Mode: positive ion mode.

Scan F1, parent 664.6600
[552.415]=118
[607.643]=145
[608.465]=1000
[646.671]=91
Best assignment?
Best ion formula, uncertain: C43H86NO3+. This scan alone may not settle the call. Much of the strong signal is not assigned to this ion. Retention 1545 s.

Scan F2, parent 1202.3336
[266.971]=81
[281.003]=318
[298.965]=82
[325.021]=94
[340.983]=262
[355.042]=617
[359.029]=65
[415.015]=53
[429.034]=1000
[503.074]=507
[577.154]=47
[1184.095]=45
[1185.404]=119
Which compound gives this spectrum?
Reads as siloxane background ion. This scan alone may not settle the call. Retention 1551 s.

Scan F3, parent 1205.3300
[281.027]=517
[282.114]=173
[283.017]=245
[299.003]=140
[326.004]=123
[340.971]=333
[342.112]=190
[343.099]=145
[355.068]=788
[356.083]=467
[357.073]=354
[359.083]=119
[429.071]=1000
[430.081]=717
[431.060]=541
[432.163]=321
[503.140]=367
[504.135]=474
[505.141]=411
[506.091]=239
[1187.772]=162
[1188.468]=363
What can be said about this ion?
Reads as siloxane background ion. This scan alone may not settle the call. Retention 1552 s.

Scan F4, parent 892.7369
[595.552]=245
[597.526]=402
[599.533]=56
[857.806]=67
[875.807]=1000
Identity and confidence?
Best ion formula, uncertain: C57H98NO6+. Much of the strong signal is not assigned to this ion. Retention 1562 s.

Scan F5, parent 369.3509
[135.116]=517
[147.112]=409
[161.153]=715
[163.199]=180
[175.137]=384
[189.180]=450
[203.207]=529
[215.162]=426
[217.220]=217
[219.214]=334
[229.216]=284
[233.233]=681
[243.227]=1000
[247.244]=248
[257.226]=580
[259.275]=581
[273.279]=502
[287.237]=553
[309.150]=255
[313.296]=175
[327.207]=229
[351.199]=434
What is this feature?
Composition C27H45+; not identified further. This scan alone may not settle the call. Much of the strong signal is not assigned to this ion. Retention 1565 s.

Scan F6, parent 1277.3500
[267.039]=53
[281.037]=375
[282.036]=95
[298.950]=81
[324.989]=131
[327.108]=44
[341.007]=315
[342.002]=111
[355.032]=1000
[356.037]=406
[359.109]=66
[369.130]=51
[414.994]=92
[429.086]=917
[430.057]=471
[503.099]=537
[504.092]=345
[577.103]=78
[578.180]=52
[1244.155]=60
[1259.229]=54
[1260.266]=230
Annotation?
Reads as siloxane background ion. This scan alone may not settle the call. Retention 1568 s.

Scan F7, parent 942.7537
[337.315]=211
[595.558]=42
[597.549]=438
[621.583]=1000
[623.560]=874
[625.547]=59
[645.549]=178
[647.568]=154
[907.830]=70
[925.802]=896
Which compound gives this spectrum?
Best ion formula, uncertain: C61H100NO6+. This scan alone may not settle the call. Retention 1569 s.
Peak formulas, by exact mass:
  m/z 645.549 C44H71NO2+•
  m/z 623.560 C39H75O5+
  m/z 621.583 C40H77O4+
  m/z 597.549 C40H71NO2+•

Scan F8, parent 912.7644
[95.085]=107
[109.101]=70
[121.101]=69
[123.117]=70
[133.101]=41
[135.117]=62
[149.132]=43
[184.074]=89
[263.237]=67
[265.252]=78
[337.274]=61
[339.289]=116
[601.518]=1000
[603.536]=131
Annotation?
Best ion formula, uncertain: C57H102NO7+. Retention 1585 s.
Peak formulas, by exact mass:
  m/z 601.518 C39H69O4+
  m/z 339.289 C21H39O3+
  m/z 337.274 C21H37O3+
  m/z 265.252 C18H33O+
  m/z 263.237 C18H31O+
  m/z 149.132 C11H17+
  m/z 135.117 C10H15+
  m/z 133.101 C10H13+
  m/z 123.117 C9H15+
  m/z 121.101 C9H13+
  m/z 109.101 C8H13+
  m/z 95.085 C7H11+

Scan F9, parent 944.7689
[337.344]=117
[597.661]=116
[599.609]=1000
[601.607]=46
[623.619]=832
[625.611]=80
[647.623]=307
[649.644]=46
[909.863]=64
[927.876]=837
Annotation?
Best ion formula, uncertain: C61H102NO6+. Retention 1592 s.

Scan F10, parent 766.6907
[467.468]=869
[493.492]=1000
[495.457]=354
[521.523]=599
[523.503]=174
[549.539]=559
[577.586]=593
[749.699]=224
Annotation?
Best ion formula, uncertain: C47H92NO6+. This scan alone may not settle the call. Much of the strong signal is not assigned to this ion. Retention 1598 s.

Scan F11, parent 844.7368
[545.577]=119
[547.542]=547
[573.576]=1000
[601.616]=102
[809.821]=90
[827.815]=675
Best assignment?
Composition C53H98NO6+; not identified further. This scan alone may not settle the call. Much of the strong signal is not assigned to this ion. Retention 1602 s.

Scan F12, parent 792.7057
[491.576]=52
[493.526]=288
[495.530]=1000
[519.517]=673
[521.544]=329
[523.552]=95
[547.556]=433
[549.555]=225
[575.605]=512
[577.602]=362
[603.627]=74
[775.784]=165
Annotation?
Best ion formula, uncertain: C49H94NO6+. Retention 1607 s.

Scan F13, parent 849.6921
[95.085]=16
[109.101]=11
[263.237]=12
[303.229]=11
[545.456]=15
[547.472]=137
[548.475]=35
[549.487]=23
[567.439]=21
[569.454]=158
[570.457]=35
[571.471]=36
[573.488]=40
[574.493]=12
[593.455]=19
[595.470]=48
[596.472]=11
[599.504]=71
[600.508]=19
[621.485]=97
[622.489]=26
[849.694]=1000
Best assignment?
Best ion formula, uncertain: C53H94NaO6+. Retention 1609 s.
Peak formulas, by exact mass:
  m/z 849.694 C53H94NaO6+ precursor
  m/z 621.485 C39H66NaO4+
  m/z 599.504 C39H67O4+
  m/z 593.455 C37H62NaO4+
  m/z 573.488 C37H65O4+
  m/z 549.487 C35H65O4+
  m/z 547.472 C35H63O4+
  m/z 545.456 C35H61O4+
  m/z 303.229 C18H32NaO2+
  m/z 263.237 C18H31O+
  m/z 109.101 C8H13+
  m/z 95.085 C7H11+

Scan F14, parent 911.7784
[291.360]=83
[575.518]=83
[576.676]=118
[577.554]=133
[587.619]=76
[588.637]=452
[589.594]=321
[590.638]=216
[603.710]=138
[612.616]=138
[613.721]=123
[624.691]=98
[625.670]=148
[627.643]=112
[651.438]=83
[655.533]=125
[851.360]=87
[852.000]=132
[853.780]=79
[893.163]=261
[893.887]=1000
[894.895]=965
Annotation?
Composition C57H103N2O6+; not identified further. This ion alone may not settle the call. Retention 1616 s.

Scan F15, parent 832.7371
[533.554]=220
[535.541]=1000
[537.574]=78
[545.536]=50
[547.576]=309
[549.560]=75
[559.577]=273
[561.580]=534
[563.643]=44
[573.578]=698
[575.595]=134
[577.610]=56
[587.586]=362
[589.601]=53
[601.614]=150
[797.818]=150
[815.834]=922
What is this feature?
Composition C52H98NO6+; not identified further. This scan alone may not settle the call. Retention 1620 s.

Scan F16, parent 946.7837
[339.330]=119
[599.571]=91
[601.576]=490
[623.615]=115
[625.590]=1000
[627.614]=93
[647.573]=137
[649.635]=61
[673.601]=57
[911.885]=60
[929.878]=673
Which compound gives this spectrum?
C61H104NO6+; most likely C61H100O6 as [M+NH4]+. No structure assigned. Likely class: Glycerolipids. Retention 1627 s.
Peak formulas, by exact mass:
  m/z 625.590 C43H77O2+
  m/z 601.576 C37H77O5+

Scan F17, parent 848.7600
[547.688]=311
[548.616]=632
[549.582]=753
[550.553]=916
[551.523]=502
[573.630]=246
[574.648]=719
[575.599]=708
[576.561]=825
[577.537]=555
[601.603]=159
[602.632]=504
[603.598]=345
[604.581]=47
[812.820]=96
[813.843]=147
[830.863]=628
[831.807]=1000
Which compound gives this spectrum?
Best ion formula, uncertain: C53H100NO6+. What was isolated is the M+2 isotope of that ion. Retention 1633 s.

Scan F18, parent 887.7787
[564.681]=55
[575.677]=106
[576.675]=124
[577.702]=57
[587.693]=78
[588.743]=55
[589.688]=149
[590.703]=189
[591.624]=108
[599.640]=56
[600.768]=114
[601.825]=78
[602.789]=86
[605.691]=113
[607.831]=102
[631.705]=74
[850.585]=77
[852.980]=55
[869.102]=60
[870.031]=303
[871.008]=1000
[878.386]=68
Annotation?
Best ion formula, uncertain: C55H103N2O6+. This ion alone may not settle the call. Retention 1637 s.

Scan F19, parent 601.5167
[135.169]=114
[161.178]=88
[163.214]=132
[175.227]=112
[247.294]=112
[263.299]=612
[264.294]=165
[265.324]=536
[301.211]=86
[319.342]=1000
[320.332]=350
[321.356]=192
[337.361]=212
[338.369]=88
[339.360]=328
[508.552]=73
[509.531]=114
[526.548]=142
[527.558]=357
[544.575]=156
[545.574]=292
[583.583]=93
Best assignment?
Best ion formula, uncertain: C39H69O4+. This scan alone may not settle the call. Retention 1639 s.

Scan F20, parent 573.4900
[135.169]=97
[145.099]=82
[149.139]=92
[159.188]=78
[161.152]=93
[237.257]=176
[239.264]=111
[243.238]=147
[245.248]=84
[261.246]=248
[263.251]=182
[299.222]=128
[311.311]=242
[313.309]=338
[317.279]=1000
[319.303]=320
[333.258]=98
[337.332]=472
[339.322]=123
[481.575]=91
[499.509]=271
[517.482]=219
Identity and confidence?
Best ion formula, uncertain: C34H69O4S+. This scan alone may not settle the call. Retention 1643 s.

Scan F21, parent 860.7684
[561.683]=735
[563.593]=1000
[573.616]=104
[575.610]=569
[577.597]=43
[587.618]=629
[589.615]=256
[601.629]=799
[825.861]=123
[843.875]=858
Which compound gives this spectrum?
Best ion formula, uncertain: C54H102NO6+. Retention 1649 s.

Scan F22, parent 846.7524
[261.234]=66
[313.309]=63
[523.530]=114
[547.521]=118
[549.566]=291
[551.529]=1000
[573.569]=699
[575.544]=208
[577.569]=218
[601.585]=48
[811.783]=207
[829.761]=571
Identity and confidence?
Best ion formula, uncertain: C53H100NO6+. Retention 1651 s.

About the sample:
Mass spectrometer: LTQ Velos ETD
Run type: pooled QC
Method: LC-MS/MS lipidomics, positive mode
Dataset: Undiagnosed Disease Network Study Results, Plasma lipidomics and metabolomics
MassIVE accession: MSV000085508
